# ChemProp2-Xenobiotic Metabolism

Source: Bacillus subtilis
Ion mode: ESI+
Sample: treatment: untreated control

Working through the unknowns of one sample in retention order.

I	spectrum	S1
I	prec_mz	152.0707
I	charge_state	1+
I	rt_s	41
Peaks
92.9003[369]
96.0450[29]
96.0812[21]
106.0658[59] C7H8N+
107.0495[1000] C7H7O+ hydroxybenzyl
110.0606[115] C6H8NO+
110.9110[39]
116.9721[34]
124.0762[32]
128.9215[25]
133.9276[148]
134.0601[90] C8H8NO+
152.0709[324] C8H10NO2+ (precursor)
Result: [M+H]+ of C8H9NO2, probably 4-Hydroxyphenylacetamide, NC(=O)Cc1ccc(O)cc1. Estimated probability 0.83.
Candidates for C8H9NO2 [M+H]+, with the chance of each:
  4-Hydroxyphenylacetamide, NC(=O)Cc1ccc(O)cc1 0.83
  none of these 0.17

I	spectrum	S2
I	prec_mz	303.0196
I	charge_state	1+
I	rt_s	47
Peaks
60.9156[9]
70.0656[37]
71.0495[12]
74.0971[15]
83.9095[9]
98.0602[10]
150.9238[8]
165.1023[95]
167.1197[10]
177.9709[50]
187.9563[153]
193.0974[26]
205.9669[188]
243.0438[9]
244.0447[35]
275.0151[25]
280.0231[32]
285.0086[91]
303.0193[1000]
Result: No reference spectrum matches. No confident formula. Mass differences fit H2O to 285.0086. Low-mass fragments fit 98.0602 C5H8NO+, 71.0495 C4H7O+, 70.0656 C4H8N+.

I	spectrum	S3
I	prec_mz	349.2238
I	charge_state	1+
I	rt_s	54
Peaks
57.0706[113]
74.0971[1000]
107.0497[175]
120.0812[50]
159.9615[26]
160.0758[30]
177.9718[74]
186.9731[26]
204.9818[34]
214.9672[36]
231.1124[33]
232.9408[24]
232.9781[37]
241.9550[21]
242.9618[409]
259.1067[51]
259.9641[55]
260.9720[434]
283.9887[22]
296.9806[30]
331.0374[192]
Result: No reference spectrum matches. No confident formula. Low-mass fragments fit 120.0812 C8H10N+, 107.0497 C7H7O+.

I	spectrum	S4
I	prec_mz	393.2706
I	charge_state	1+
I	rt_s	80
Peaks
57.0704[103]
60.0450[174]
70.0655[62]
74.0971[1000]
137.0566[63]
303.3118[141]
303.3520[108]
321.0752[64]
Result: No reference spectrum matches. No confident formula. Low-mass fragments fit 70.0655 C4H8N+, 57.0704 C4H9+.

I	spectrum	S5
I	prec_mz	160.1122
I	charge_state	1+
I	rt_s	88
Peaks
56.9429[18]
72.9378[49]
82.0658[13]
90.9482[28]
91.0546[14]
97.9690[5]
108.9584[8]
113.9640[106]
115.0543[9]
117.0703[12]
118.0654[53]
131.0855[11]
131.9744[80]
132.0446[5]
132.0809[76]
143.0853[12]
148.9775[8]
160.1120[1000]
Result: Ion formula C11H14N+; adduct and structure open.

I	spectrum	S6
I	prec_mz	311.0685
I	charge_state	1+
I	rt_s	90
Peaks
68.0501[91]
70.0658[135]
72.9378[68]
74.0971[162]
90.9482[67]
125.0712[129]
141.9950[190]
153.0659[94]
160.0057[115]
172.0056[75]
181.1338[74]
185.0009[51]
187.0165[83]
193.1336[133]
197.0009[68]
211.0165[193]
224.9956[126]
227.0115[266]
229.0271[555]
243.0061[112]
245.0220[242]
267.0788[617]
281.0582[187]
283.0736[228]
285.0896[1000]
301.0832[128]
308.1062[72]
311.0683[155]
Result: Reads as iron adduct ion (FeC12H19N2O4+). Estimated probability 0.78.

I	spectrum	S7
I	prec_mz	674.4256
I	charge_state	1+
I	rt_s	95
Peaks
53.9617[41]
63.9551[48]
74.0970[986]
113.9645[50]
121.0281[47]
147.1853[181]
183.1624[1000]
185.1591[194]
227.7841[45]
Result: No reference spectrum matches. Candidate ion formulas, none certain: C38H60NO9+ (score 0.11, explains 51%). Low-mass fragments fit 74.0970 C4H12N+.

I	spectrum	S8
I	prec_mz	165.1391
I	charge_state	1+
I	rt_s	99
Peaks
68.0502[19] C4H6N+
70.0658[32] C4H8N+
79.0548[6]
81.0453[52] C4H5N2+
82.0657[14] C5H8N+
83.0731[6]
94.0291[11]
95.0608[5]
96.0813[34] C6H10N+
97.0767[7]
105.0339[13]
109.0763[185] C6H9N2+
111.0555[6]
114.0552[24]
120.0807[10] C8H10N+
122.0609[10]
122.0842[235] C7H10N2+•
122.0965[57] C8H12N+
123.0548[5]
123.0920[13] C7H11N2+
135.0923[6]
137.0603[5]
137.0714[15]
137.1073[69] C8H13N2+
148.0646[5]
148.0766[7]
148.1120[11] C10H14N+
165.1386[1000] C10H17N2+ (precursor)
Result: Ion formula probably C10H17N2+. Estimated probability 0.81.

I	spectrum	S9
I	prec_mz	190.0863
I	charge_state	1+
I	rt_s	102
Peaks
70.0658[135] C4H8N+
71.0691[68]
72.9376[10]
79.0548[10]
91.0548[56] C7H7+
96.0449[94] C5H6NO+
107.0495[195] C7H7O+
117.0701[19] C9H9+
119.0861[52] C9H11+
120.0447[235] C7H6NO+
120.0811[12]
121.0481[326]
129.0699[13] C10H9+
130.0652[24] C9H8N+
131.9738[12]
132.0568[14]
144.0800[9]
145.0651[59] C10H9O+
147.0806[168] C10H11O+
147.0999[22]
151.0231[10]
162.0908[27] C10H12NO+
167.0555[26]
169.0346[15]
172.0757[26] C11H10NO+
173.0599[77] C11H9O2+
173.0749[15]
190.0860[1000] C11H12NO2+ (precursor)
Result: Ion formula C11H12NO2+; adduct and structure open. Estimated probability 0.98.

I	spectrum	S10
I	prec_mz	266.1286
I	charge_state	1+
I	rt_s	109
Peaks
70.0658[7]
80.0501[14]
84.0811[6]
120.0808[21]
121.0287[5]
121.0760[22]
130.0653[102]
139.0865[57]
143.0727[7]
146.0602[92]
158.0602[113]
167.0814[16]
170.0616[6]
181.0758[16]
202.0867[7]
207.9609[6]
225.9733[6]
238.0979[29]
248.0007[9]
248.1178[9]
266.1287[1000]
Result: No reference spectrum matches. Candidate ion formulas, none certain: C16H16N3O+ (score 0.88, explains 70%). The first would be C16H15N3O as [M+H]+. Under C16H16N3O+: main product ions: 248.1178 C16H14N3+, 238.0979 C14H12N3O+, 181.0758 C12H9N2+, 158.0602 C10H8NO+, 146.0602 C9H8NO+, 139.0865 C7H11N2O+, 130.0653 C9H8N+, 121.0760 C7H9N2+, 120.0808 C8H10N+, 84.0811 C5H10N+, 80.0501 C5H6N+, 70.0658 C4H8N+. Mass differences fit C2H4 to 238.0979.

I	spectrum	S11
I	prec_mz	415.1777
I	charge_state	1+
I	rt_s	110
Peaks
74.0971[215] C4H12N+
74.9785[48]
91.9016[61]
99.0561[47] C4H7N2O+
136.0762[87] C8H10NO+
138.0202[57]
164.8589[56]
182.0841[124] C12H10N2+•
183.0924[58] C12H11N2+
195.0921[68] C13H11N2+
207.0924[186] C14H11N2+
209.1083[102] C14H13N2+
224.1181[117] C14H14N3+
229.0801[102]
236.1187[117] C15H14N3+
252.1139[100] C15H14N3O+
280.1083[106] C16H14N3O2+
299.9323[60]
303.3327[64]
347.2185[60]
387.1832[59] C23H23N4O2+
398.1515[426] C24H20N3O3+
398.2115[66]
398.2206[54]
415.1763[1000] C24H23N4O3+ (precursor)
Result: Ion formula probably C24H23N4O3+. Estimated probability 0.51.

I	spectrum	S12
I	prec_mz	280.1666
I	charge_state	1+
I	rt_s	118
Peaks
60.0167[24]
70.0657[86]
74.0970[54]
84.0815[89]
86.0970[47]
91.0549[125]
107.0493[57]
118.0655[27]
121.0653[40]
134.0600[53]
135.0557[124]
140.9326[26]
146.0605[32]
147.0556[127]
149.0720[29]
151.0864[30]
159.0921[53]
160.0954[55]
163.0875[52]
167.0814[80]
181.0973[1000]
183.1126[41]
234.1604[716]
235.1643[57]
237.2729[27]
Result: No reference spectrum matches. No confident formula. Mass differences fit CH2O2 to 234.1604. Low-mass fragments fit 167.0814 C8H11N2O2+, 159.0921 C10H11N2+, 134.0600 C8H8NO+, 107.0493 C7H7O+, 74.0970 C4H12N+.

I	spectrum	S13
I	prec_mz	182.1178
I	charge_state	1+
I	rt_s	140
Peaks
69.0705[34] C5H9+
72.9378[70]
79.0549[33] C6H7+
86.0607[27] C4H8NO+
93.0704[69] C7H9+
95.0862[41] C7H11+
98.0605[162] C5H8NO+
98.0969[62] C6H12N+
107.0859[49] C8H11+
112.0761[158] C6H10NO+
113.9640[171]
119.0859[34] C9H11+
121.1013[45] C9H13+
123.0807[41] C8H11O+
124.0760[36] C7H10NO+
126.0552[71] C6H8NO2+
127.0630[43]
131.9745[102]
135.0806[110] C9H11O+
136.1121[64] C9H14N+
140.0707[211] C7H10NO2+
141.9582[27]
154.1230[52] C9H16NO+
154.1425[52]
155.9748[32]
159.9692[54]
164.1071[54] C10H14NO+
182.1176[1000] C10H16NO2+ (precursor)
Result: Ion C10H16NO2+, likely [M+H]+ of C10H15NO2; structure open. Estimated probability 0.83.

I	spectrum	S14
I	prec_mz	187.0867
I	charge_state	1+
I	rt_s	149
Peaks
55.9350[21]
88.0217[10]
91.0547[85] C7H7+
113.9640[10]
116.9519[21]
117.9597[13]
118.0654[155] C8H8N+
118.9674[33]
119.9751[26]
130.0651[17] C9H8N+
131.0726[19] C9H9N+•
132.0804[8] C9H10N+
134.9620[18]
145.0757[13] C9H9N2+
146.0604[10] C9H8NO+
146.0962[20]
152.0649[10]
159.0632[9]
159.0905[14]
159.1020[9]
160.0757[10] C10H10NO+
160.1119[34]
163.9397[8]
169.0852[10]
170.0965[21]
172.0995[18]
181.9504[12]
187.0864[1000] C11H11N2O+ (precursor)
Result: Ion formula probably C11H11N2O+. Estimated probability 0.81.
Candidates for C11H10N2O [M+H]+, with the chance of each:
  4-benzylidene-2-methyl-1H-imidazol-5-one, CC1=NC(=Cc2ccccc2)C(=O)N1 0.19
  none of these 0.81

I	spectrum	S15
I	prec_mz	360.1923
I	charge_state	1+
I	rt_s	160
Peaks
72.0814[240] C4H10N+
74.0971[47] C4H12N+
85.0765[25]
87.0446[35]
104.0710[83] C4H10NO2+
130.0655[78] C9H8N+
132.0810[24]
137.0709[88] C7H9N2O+
146.0593[21]
187.1231[40]
215.1179[1000] C13H15N2O+
220.8992[39]
229.1337[138] C14H17N2O+
332.1752[47]
Result: Ion formula probably C19H26N3O4+. Another ion of the same compound would help confirm this. Estimated probability 0.88.

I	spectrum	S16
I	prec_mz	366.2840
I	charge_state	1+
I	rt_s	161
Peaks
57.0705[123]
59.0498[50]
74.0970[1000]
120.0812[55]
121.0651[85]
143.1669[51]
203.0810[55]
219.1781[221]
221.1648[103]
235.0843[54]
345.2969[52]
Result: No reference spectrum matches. No confident formula. Low-mass fragments fit 121.0651 C8H9O+, 120.0812 C8H10N+, 74.0970 C4H12N+.

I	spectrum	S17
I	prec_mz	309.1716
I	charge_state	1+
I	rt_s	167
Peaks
57.0705[42] C4H9+
66.0483[39]
70.0657[52] C4H8N+
74.0970[349] C4H12N+
91.0543[43] C7H7+
105.0339[174] C7H5O+
113.9639[67]
121.0650[74] C8H9O+
123.0920[499] C7H11N2+
131.9735[55]
136.0753[73] C8H10NO+
141.9584[75]
142.0653[117] C10H8N+
146.0602[43] C9H8NO+
159.9688[143]
170.0602[162] C11H8NO+
178.1243[56]
187.0868[1000] C11H11N2O+
190.0497[68]
205.0967[122]
220.0471[163]
236.1058[145] C14H12N4+•
264.1487[553]
291.0546[41]
291.1139[41]
292.1452[61] C18H18N3O+
Result: Ion formula probably C18H21N4O+. Estimated probability 0.65.

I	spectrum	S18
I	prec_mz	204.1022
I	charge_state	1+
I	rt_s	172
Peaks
100.0398[31]
105.0335[67] C7H5O+
105.0703[1000] C8H9+
110.0604[27]
144.0440[20]
204.1030[165] C12H14NO2+ (precursor)
Result: Tentatively O=C(O)CCC(=O)NCCc1ccccc1 (C12H15NO3, [M+H-H2O]+). Estimated probability 0.53.
Candidates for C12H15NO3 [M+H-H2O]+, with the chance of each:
  O=C(O)CCC(=O)NCCc1ccccc1 0.53
  none of these 0.47

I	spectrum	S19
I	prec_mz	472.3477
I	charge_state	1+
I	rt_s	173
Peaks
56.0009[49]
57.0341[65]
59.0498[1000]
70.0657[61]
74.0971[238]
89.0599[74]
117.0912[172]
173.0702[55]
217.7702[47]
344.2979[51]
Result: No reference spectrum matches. No confident formula. Low-mass fragments fit 117.0912 C6H13O2+, 89.0599 C4H9O2+, 70.0657 C4H8N+.
